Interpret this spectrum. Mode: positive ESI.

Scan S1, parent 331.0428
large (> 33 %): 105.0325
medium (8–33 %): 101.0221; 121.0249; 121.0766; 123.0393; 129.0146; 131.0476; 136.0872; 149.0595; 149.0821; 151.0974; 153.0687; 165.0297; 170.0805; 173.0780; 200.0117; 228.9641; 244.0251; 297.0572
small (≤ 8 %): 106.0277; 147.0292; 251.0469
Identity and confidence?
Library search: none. Formula candidates: C10H12N4O7P+ 0.41. Eluted at 0.4 min.

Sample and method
Species: Citrus sinensis
Instrument: maXis 4G
This injection: material: leaf; extract: ethanol (100%)
Study: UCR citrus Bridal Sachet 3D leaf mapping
